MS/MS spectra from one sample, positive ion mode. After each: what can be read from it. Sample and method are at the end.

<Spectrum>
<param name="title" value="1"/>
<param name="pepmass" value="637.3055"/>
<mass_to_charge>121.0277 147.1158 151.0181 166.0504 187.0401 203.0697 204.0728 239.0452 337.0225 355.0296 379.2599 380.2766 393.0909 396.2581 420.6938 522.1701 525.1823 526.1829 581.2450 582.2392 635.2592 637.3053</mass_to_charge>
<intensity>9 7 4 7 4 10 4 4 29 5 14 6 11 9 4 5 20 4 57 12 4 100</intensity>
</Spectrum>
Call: Best ion formula, uncertain: C23H46N6NaO13+. This scan alone may not settle the call. Estimated probability 0.69. Retention 599 s.
Annotated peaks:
  m/z 166.0504 C8H8NO3+
  m/z 187.0401 C11H7O3+
  m/z 355.0296 C9H11N2O13+
  m/z 393.0909 C10H18N4NaO11+
  m/z 522.1701 C16H29N5NaO13+
  m/z 525.1823 C15H30N6NaO13+
  m/z 581.2450 C19H38N6NaO13+ loss of C4H8
  m/z 637.3053 C23H46N6NaO13+ precursor
Candidates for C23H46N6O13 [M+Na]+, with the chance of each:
  Neomycin, NCC1OC(OC2C(CO)OC(OC3C(O)C(N)CC(N)C3OC3OC(CN)C(O)C(O)C3N)C2O)C(N)C(O)C1O (16%)
  not listed (84%)

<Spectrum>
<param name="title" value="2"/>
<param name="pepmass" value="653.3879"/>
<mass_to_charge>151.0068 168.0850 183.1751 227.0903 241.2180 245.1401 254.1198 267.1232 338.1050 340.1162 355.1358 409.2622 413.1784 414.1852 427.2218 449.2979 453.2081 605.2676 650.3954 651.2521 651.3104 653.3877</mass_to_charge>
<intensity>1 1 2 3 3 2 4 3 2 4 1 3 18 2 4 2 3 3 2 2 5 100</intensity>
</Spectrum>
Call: Likely formula C33H58O11 ([M+Na]+, ion C33H58NaO11+). This scan alone may not settle the call. Estimated probability 0.85. Retention 601 s.
Annotated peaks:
  m/z 183.1751 C12H23O+
  m/z 241.2180 C15H29O2+
  m/z 245.1401 C12H21O5+
  m/z 409.2622 C23H37O6+
  m/z 427.2218 C18H35O11+
  m/z 453.2081 C21H34NaO9+
  m/z 653.3877 C33H58NaO11+ precursor

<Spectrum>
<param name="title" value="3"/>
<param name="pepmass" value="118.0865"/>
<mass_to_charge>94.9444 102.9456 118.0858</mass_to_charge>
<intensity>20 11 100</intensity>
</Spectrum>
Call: Ion formula C5H12NO2+; adduct and structure open. This scan alone may not settle the call. Retention 607 s.

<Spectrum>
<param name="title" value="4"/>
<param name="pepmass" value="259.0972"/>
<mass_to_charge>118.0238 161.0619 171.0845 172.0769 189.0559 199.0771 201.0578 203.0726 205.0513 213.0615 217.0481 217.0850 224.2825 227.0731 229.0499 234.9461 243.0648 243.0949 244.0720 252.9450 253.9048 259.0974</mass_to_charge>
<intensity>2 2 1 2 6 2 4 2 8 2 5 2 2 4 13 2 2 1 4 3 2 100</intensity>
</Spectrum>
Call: Likely formula C15H14O4 ([M+H]+, ion C15H15O4+). This scan alone may not settle the call. Estimated probability 0.79. Retention 609 s.
Annotated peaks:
  m/z 189.0559 C11H9O3+ loss of C4H6O
  m/z 199.0771 C13H11O2+ loss of C2H4O2
  m/z 203.0726 C12H11O3+ loss of C3H4O
  m/z 205.0513 C11H9O4+ loss of C4H6
  m/z 217.0850 C13H13O3+ loss of C2H2O
  m/z 229.0499 C13H9O4+ loss of C2H6
  m/z 243.0648 C14H11O4+ loss of CH4
  m/z 259.0974 C15H15O4+ precursor
Candidates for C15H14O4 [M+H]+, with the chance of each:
  Xanthoxyletin, COc1c2c(cc3oc(=O)ccc13)OC(C)(C)C=C2 (14%)
  5-Methoxyseselin, COc1cc2c(c3oc(=O)ccc13)C=CC(C)(C)O2 (7%)
  Alloxanthoxyletin, COc1cc2oc(=O)ccc2c2c1C=CC(C)(C)O2 (4%)
  not listed (75%)

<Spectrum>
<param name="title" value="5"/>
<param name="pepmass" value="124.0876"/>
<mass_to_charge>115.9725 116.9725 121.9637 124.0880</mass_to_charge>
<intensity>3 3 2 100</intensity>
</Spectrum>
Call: Best ion formula, uncertain: C6H10N3+. This scan alone may not settle the call. Retention 614 s.

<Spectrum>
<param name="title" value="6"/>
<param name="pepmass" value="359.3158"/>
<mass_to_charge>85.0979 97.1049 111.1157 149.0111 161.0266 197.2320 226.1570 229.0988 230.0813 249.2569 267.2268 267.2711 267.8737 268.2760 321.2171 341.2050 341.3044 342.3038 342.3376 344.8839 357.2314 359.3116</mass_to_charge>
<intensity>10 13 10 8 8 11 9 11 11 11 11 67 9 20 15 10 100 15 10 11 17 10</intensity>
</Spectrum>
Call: A weak lead: MG 18:0, C21H42O4, [M+H]+. Estimated probability 0.55. Retention 614 s.
Annotated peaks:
  m/z 111.1157 C8H15+
  m/z 249.2569 C18H33+
  m/z 267.2711 C18H35O+ loss of C3H8O3
  m/z 341.3044 C21H41O3+ loss of H2O

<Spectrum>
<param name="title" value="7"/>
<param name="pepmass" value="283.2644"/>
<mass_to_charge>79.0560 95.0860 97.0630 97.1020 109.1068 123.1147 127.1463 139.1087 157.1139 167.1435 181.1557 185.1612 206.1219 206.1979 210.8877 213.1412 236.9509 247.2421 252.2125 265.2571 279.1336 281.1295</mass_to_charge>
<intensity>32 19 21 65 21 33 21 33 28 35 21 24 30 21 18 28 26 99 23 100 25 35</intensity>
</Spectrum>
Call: Best ion formula, uncertain: C18H35O2+. Much of the strong signal is not assigned to this ion. Retention 616 s.

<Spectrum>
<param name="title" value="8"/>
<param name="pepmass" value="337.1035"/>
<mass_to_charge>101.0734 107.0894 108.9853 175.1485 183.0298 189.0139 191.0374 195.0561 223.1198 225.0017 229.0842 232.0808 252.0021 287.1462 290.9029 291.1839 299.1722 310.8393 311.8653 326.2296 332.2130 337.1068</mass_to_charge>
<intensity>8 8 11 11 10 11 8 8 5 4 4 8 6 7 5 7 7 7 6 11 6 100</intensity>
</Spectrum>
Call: Best ion formula, uncertain: C18H18NaO5+. This scan alone may not settle the call. Retention 617 s.

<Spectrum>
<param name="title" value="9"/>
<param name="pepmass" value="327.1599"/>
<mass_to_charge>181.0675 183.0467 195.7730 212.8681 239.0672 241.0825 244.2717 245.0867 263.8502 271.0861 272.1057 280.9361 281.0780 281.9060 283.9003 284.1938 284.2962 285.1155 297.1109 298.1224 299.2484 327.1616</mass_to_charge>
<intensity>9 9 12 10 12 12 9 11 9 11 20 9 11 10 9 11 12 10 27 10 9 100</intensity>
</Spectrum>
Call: Best ion formula, uncertain: C20H23O4+. Retention 619 s.

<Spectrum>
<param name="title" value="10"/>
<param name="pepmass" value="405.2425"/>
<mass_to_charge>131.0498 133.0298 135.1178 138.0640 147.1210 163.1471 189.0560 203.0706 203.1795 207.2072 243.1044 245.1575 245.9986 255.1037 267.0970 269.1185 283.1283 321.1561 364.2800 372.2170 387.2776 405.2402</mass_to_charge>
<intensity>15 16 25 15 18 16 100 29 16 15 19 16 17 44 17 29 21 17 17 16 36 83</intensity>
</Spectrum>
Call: Small ions: 135.1178 C10H15+. Formula: undetermined. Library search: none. Retention 621 s.

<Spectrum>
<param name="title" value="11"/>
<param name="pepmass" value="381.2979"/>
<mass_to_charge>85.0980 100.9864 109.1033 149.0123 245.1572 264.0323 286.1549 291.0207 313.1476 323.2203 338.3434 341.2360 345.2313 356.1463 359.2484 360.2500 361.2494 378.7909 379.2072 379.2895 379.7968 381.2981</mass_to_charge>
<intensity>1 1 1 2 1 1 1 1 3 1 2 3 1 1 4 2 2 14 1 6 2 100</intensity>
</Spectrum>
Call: Ion formula C21H42NaO4+; adduct and structure open. This ion alone may not settle the call. Retention 622 s.

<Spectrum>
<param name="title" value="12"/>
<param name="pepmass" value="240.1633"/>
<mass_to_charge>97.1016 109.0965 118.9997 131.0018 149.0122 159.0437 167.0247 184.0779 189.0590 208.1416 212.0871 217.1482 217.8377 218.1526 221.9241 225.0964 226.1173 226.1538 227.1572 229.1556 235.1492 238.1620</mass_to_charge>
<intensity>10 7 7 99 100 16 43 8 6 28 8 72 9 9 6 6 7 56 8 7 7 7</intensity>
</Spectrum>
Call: Formula: undetermined. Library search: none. Retention 622 s.

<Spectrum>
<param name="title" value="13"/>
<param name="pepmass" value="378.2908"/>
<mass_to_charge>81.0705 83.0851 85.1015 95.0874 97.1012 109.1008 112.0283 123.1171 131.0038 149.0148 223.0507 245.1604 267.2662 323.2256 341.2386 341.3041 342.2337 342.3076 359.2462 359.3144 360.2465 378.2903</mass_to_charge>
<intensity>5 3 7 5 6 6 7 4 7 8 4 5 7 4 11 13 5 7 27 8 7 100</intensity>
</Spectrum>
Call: Small ions: 123.1171 C9H15+, 97.1012 C7H13+, 85.1015 C6H13+, 83.0851 C6H11+, 81.0705 C6H9+. Formula: undetermined. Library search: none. Retention 622 s.

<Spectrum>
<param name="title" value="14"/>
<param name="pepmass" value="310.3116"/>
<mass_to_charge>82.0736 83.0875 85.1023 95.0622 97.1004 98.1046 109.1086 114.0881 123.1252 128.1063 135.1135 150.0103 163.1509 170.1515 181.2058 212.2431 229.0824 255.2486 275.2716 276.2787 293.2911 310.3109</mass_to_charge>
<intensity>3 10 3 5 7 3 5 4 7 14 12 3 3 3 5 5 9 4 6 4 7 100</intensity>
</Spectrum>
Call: Best ion formula, uncertain: C20H40NO+. Retention 626 s.

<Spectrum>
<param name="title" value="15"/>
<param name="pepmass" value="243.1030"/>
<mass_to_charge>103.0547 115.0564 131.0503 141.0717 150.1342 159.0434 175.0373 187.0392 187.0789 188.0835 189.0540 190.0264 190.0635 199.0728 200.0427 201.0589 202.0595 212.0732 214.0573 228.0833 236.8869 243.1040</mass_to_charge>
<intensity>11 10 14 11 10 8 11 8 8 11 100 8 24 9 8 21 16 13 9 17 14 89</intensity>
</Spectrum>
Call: Likely formula C15H14O3 ([M+H]+, ion C15H15O3+). Likely class: Coumarins and derivatives. Estimated probability 0.82. Retention 629 s.
Annotated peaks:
  m/z 103.0547 C8H7+
  m/z 131.0503 C9H7O+
  m/z 141.0717 C11H9+
  m/z 159.0434 C10H7O2+ loss of C5H8O
  m/z 187.0392 C11H7O3+ loss of C4H8
  m/z 189.0540 C11H9O3+ loss of C4H6
  m/z 243.1040 C15H15O3+ precursor

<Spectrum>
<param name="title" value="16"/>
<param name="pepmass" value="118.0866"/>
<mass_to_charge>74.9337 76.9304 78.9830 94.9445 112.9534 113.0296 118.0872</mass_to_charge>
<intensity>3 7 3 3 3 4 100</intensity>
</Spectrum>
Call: Best ion formula, uncertain: C5H12NO2+. Retention 639 s.

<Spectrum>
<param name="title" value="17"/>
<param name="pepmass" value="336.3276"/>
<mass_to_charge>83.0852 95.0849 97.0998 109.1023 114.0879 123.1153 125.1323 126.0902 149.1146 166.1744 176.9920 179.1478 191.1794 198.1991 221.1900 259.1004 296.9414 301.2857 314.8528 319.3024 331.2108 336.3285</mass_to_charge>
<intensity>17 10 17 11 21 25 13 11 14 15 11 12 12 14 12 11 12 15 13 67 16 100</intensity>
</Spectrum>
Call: Ion formula C22H42NO+; adduct and structure open. This scan alone may not settle the call. Retention 640 s.

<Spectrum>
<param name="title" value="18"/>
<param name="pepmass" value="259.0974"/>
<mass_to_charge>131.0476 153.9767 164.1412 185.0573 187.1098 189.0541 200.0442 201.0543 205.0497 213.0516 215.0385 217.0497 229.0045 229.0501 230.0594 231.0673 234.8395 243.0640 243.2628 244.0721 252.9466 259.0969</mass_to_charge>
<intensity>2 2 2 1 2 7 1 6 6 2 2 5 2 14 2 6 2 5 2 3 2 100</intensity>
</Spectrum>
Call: Likely formula C15H14O4 ([M+H]+, ion C15H15O4+). Estimated probability 0.80. Retention 643 s.
Annotated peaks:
  m/z 189.0541 C11H9O3+ loss of C4H6O
  m/z 201.0543 C12H9O3+ loss of C3H6O
  m/z 205.0497 C11H9O4+ loss of C4H6
  m/z 217.0497 C12H9O4+ loss of C3H6
  m/z 229.0501 C13H9O4+ loss of C2H6
  m/z 231.0673 C13H11O4+ loss of C2H4
  m/z 243.0640 C14H11O4+ loss of CH4
  m/z 259.0969 C15H15O4+ precursor
Candidates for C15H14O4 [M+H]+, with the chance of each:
  Alloxanthoxyletin, COc1cc2oc(=O)ccc2c2c1C=CC(C)(C)O2 (4%)
  3-methoxy-8,8-dimethylpyrano[2,3-f]chromen-2-one, COc1cc2ccc3c(c2oc1=O)C=CC(C)(C)O3 (4%)
  4-methoxy-8,8-dimethylpyrano[2,3-f]chromen-2-one, COc1cc(=O)oc2c3c(ccc12)OC(C)(C)C=C3 (3%)
  not listed (89%)

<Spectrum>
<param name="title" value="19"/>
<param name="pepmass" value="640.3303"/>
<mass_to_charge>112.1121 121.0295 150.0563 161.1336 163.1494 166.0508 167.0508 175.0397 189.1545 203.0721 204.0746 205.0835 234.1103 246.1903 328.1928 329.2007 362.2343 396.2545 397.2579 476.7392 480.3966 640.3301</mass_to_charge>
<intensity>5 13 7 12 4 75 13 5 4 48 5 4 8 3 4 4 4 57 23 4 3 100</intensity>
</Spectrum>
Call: Small ions: 163.1494 C12H19+, 161.1336 C12H17+, 112.1121 C7H14N+. Formula: undetermined. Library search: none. Retention 644 s.

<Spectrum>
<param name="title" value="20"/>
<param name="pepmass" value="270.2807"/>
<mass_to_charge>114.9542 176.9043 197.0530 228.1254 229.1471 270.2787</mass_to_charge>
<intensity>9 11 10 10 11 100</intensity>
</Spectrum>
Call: Best ion formula, uncertain: C17H36NO+. This scan alone may not settle the call. Retention 645 s.

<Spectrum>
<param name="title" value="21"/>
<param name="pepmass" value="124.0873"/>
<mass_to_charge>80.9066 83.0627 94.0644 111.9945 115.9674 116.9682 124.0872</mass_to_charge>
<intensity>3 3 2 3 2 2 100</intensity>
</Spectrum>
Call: Best ion formula, uncertain: C6H10N3+. This scan alone may not settle the call. Retention 648 s.

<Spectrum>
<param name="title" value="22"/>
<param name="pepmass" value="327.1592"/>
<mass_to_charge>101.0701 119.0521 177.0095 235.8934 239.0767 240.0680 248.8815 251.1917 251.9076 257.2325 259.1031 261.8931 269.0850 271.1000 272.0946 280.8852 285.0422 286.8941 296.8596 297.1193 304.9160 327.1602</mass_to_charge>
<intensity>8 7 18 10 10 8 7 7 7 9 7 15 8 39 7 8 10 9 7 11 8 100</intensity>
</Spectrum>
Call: Best ion formula, uncertain: C20H23O4+. Much of the strong signal is not assigned to this ion. Retention 652 s.

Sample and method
Source: Citrus sinensis
Mass spectrometer: maXis 4G
Study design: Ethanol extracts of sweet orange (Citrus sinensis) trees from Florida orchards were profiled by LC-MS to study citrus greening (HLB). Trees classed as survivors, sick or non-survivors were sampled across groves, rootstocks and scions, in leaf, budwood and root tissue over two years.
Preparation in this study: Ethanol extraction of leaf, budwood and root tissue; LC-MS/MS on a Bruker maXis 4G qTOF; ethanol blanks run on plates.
Extract: ethanol
Health: Sick
Genotype: rootstock Sour Orange
Strain: Parson Brown scion
Material: Roots
Disease rating: 3.5
Setting: orchard grove
Dataset: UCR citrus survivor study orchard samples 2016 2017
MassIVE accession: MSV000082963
